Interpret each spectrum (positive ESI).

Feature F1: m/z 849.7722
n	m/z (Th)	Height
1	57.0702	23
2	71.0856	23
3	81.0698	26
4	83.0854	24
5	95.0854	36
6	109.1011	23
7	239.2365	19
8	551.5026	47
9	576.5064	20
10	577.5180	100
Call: Best ion formula, uncertain: C53H102NO6+. Retention 24.8 min. Collision energy 27.5.

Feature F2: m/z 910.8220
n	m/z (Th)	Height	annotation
1	57.0339	38	C3H5O+
2	57.0702	91	C4H9+
3	71.0856	100	C5H11+
4	81.0699	19	C6H9+
5	83.0854	19	C6H11+
6	85.1011	72	C6H13+
7	95.0854	26	C7H11+
8	565.5538	18	C37H73O3+
9	606.5513	20
10	628.5356	19
Call: Best ion formula, uncertain: C59H108NO5+. (p = 0.57) The spectrum may be mixed. Retention 24.9 min. Collision energy 27.5.

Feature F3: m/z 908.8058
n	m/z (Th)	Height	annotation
1	57.0338	8	C3H5O+
2	57.0702	17	C4H9+
3	71.0856	19	C5H11+
4	74.0964	24
5	81.0699	9	C6H9+
6	85.1011	15	C6H13+
7	88.1120	9
8	95.0854	9	C7H11+
9	102.1276	100
10	651.5328	10	C43H71O4+
Call: The ion is C59H106NO5+. Likely class: Glycerolipids. This scan alone may not settle the call. (p = 0.90) The spectrum may be mixed. Retention 24.7 min. Collision energy 27.5.

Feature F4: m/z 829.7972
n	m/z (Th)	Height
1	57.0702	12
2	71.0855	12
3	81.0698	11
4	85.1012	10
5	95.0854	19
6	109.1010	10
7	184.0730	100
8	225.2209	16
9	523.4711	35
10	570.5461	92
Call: By mass alone: 109.1010 C8H13+, 95.0854 C7H11+, 85.1012 C6H13+, 81.0698 C6H9+, 71.0855 C5H11+, 57.0702 C4H9+. Retention 24.5 min. Collision energy 27.5.

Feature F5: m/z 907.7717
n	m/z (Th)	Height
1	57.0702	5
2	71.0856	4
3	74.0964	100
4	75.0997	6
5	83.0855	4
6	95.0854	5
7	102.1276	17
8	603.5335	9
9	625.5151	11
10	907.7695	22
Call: The ion is C57H104NaO6+. Much of the strong signal is not assigned to this ion. Retention 24.7 min. Collision energy 27.5.

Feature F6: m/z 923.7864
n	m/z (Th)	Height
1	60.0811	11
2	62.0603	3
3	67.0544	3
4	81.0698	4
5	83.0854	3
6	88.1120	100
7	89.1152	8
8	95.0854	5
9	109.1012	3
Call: The ion is C59H104NO6+. The selected precursor is its M+1 isotope peak. (p = 0.95). Retention 24.9 min. Collision energy 27.5.

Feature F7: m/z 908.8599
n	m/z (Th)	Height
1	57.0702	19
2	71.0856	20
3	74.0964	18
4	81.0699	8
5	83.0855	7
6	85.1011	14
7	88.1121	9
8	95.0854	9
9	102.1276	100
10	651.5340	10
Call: By mass alone: 102.1276 C6H16N+, 95.0854 C7H11+, 88.1121 C5H14N+, 85.1011 C6H13+, 83.0855 C6H11+, 81.0699 C6H9+, 74.0964 C4H12N+, 71.0856 C5H11+, 57.0702 C4H9+. The spectrum may be mixed. Retention 24.8 min. Collision energy 27.5.

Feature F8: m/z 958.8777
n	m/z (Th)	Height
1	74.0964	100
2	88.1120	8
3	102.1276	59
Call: Best ion formula, uncertain: C61H116NO6+. (p = 0.60). Retention 24.5 min. Collision energy 27.5.

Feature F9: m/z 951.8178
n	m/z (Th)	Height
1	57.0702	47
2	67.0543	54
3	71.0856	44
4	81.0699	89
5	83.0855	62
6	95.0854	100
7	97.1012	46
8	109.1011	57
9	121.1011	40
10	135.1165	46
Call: The ion is C61H108NO6+. The selected precursor is its M+1 isotope peak. (p = 0.98). Retention 24.8 min. Collision energy 27.5.

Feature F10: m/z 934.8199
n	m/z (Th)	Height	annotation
1	57.0702	5	C4H9+
2	60.0811	3
3	69.0699	4	C5H9+
4	71.0855	5	C5H11+
5	74.0964	19
6	83.0854	4	C6H11+
7	85.1010	3
8	88.1120	4
9	97.1011	4	C7H13+
10	102.1276	100
Call: Best ion formula, uncertain: C61H108NO5+. (p = 0.58). Retention 24.5 min. Collision energy 27.5.

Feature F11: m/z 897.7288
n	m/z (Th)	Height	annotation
1	57.0703	39	C4H9+
2	67.0544	54	C5H7+
3	71.0856	54	C5H11+
4	81.0699	75	C6H9+
5	83.0855	43	C6H11+
6	88.1120	100
7	95.0854	83	C7H11+
8	109.1010	55	C8H13+
9	599.5029	43	C39H67O4+
10	601.5165	53	C39H69O4+
Call: The ion is C55H102KO6+. Likely class: Glycerolipids. This ion alone may not settle the call. (p = 0.94). Retention 24.7 min. Collision energy 27.5.

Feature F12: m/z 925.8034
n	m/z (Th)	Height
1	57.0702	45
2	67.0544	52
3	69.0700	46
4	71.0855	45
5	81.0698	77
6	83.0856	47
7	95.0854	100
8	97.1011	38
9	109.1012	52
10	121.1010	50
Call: Best ion formula, uncertain: C59H106NO6+. Retention 24.8 min. Collision energy 27.5.

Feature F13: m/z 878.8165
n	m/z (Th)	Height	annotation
1	57.0702	66	C4H9+
2	71.0856	65	C5H11+
3	81.0699	52	C6H9+
4	95.0854	82	C7H11+
5	578.5212	88
6	579.5267	100
7	580.5361	75
8	581.5403	68
9	606.5521	77
10	607.5561	83
Call: The ion is C55H108NO6+. (p = 0.99). Retention 24.8 min. Collision energy 27.5.

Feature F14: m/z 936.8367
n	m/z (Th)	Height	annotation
1	57.0338	28	C3H5O+
2	57.0702	65	C4H9+
3	69.0700	18	C5H9+
4	71.0856	70	C5H11+
5	74.0964	81
6	83.0854	20	C6H11+
7	85.1011	57	C6H13+
8	95.0855	20	C7H11+
9	97.1011	19	C7H13+
10	102.1276	100
Call: Best ion formula, uncertain: C61H110NO5+. (p = 0.74). Retention 24.9 min. Collision energy 27.5.

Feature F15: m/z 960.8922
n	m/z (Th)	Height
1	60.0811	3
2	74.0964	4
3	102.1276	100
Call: Best ion formula, uncertain: C61H118NO6+. This scan alone may not settle the call. (p = 0.86). Retention 24.5 min. Collision energy 27.5.

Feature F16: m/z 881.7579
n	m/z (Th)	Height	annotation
1	57.0702	70	C4H9+
2	71.0856	63	C5H11+
3	81.0698	63	C6H9+
4	83.0854	64	C6H11+
5	95.0854	96	C7H11+
6	579.5259	100
7	580.5323	91
8	581.5396	77
9	607.5557	96
10	608.5586	57
Call: The ion is C55H102NaO6+. Likely class: Glycerolipids. This scan alone may not settle the call. (p = 0.94) The spectrum may be mixed. Retention 24.9 min. Collision energy 27.5.

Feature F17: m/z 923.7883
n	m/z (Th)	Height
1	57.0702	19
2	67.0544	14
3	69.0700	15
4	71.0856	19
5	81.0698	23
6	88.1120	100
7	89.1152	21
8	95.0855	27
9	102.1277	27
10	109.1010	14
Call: The ion is C59H104NO6+. Likely class: Glycerolipids. The selected precursor is its M+1 isotope peak. (p = 0.95). Retention 24.7 min. Collision energy 27.5.

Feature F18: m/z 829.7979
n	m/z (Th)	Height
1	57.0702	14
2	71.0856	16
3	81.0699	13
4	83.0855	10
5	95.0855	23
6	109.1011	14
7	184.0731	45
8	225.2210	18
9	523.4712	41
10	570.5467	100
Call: By mass alone: 109.1011 C8H13+, 95.0855 C7H11+, 83.0855 C6H11+, 81.0699 C6H9+, 71.0856 C5H11+, 57.0702 C4H9+. Retention 24.8 min. Collision energy 27.5.

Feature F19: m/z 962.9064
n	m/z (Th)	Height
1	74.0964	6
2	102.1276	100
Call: Best ion formula, uncertain: C61H120NO6+. This scan alone may not settle the call. (p = 0.81). Retention 24.9 min. Collision energy 27.5.

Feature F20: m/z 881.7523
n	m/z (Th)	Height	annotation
1	57.0702	36	C4H9+
2	81.0698	46	C6H9+
3	95.0854	56	C7H11+
4	102.1276	41
5	109.1010	30	C8H13+
6	197.0807	30	C10H13O4+
7	577.5175	44
8	599.4985	48	C37H68NaO4+
9	624.5054	35
10	881.7530	100	C55H102NaO6+ (precursor)
Call: C55H102NaO6+; most likely C55H102O6 as [M+Na]+. No structure assigned. (p = 0.86). Retention 24.5 min. Collision energy 27.5.

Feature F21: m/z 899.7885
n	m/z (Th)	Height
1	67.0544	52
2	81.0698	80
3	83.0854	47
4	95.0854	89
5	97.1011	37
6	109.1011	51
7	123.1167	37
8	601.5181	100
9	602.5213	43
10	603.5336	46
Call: Best ion formula, uncertain: C57H104NO6+. Retention 24.6 min. Collision energy 27.5.

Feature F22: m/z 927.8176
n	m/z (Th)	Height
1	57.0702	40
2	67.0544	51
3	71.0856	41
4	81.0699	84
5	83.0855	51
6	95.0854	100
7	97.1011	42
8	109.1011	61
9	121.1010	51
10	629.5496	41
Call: Best ion formula, uncertain: C59H108NO6+. Retention 24.8 min. Collision energy 27.5.

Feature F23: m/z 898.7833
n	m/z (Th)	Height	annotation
1	67.0543	43	C5H7+
2	69.0700	27	C5H9+
3	81.0698	61	C6H9+
4	83.0854	34	C6H11+
5	95.0854	76	C7H11+
6	109.1010	38	C8H13+
7	121.1010	31	C9H13+
8	135.1166	28	C10H15+
9	599.5025	60	C39H67O4+
10	601.5181	100	C39H69O4+
Call: Best ion formula, uncertain: C57H104NO6+. Retention 24.6 min. Collision energy 27.5.

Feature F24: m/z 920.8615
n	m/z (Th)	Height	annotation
1	59.0607	54
2	60.0557	4
3	60.0811	100
4	71.0856	3
5	81.0699	3
6	88.1120	70
7	95.0854	5	C7H11+
8	97.1011	3
9	620.5692	4
10	621.5698	4
Call: Best ion formula, uncertain: C58H114NO6+. This scan alone may not settle the call. (p = 0.86). Retention 25.0 min. Collision energy 27.5.

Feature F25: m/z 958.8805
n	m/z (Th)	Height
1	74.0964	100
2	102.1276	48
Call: Best ion formula, uncertain: C61H116NO6+. (p = 0.60). Retention 24.7 min. Collision energy 27.5.

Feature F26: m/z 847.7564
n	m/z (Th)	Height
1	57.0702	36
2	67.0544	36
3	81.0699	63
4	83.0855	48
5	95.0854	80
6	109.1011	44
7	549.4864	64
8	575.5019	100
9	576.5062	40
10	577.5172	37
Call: Best ion formula, uncertain: C53H100NO6+. Retention 24.8 min. Collision energy 27.5.

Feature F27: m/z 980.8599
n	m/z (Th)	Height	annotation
1	57.0702	42	C4H9+
2	67.0544	48	C5H7+
3	69.0700	39	C5H9+
4	71.0856	48	C5H11+
5	81.0699	75	C6H9+
6	83.0854	56	C6H11+
7	95.0854	100	C7H11+
8	97.1011	49	C7H13+
9	109.1011	53	C8H13+
10	633.5805	90	C41H77O4+
Call: The ion is C63H114NO6+. This scan alone may not settle the call. (p = 0.91). Retention 25.0 min. Collision energy 27.5.

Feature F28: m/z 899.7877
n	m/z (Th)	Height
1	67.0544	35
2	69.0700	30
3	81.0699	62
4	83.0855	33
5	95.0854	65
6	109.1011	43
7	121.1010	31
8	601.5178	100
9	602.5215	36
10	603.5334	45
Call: Best ion formula, uncertain: C57H104NO6+. Retention 24.8 min. Collision energy 27.5.

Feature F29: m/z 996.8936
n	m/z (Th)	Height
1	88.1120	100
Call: Best ion formula, uncertain: C64H118NO6+. (p = 0.82). Retention 24.5 min. Collision energy 27.5.

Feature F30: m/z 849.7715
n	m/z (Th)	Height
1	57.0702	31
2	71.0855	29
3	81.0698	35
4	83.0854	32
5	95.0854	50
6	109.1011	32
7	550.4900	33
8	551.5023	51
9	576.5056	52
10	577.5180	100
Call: Best ion formula, uncertain: C53H102NO6+. Retention 25.0 min. Collision energy 27.5.

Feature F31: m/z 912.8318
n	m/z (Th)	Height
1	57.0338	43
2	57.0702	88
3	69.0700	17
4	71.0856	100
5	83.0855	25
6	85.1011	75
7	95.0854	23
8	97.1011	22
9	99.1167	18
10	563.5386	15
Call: By mass alone: 99.1167 C7H15+, 97.1011 C7H13+, 95.0854 C7H11+, 85.1011 C6H13+, 83.0855 C6H11+, 71.0856 C5H11+, 69.0700 C5H9+, 57.0702 C4H9+, 57.0338 C3H5O+. Retention 24.9 min. Collision energy 27.5.

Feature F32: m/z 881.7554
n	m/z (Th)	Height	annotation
1	57.0702	22	C4H9+
2	71.0855	20	C5H11+
3	74.0964	39
4	81.0699	23	C6H9+
5	95.0854	32	C7H11+
6	577.5188	41	C37H69O4+
7	599.5007	41
8	603.5345	26	C39H71O4+
9	625.5150	34	C39H70NaO4+
10	881.7554	100	C55H102NaO6+ (precursor)
Call: C55H102NaO6+; most likely C55H102O6 as [M+Na]+. No structure assigned. This scan alone may not settle the call. (p = 0.86). Retention 24.7 min. Collision energy 27.5.

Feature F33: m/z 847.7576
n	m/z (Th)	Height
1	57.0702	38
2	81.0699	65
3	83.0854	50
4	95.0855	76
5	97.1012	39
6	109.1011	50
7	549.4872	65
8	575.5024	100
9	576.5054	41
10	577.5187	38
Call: Best ion formula, uncertain: C53H100NO6+. Retention 24.6 min. Collision energy 27.5.

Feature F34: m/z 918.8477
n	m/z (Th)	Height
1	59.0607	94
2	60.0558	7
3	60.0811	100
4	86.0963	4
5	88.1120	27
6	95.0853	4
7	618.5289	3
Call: Best ion formula, uncertain: C58H112NO6+. This scan alone may not settle the call. (p = 0.89). Retention 24.6 min. Collision energy 27.5.

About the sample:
Instrument: Thermo Q Exactive Orbitrap
Study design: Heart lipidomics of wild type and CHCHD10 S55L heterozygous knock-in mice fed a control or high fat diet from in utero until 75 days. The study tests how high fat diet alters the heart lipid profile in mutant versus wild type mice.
Sample: run type: pooled QC; method: positive mode; genotype: WT; treatment: Control Diet; material: Heart
Title: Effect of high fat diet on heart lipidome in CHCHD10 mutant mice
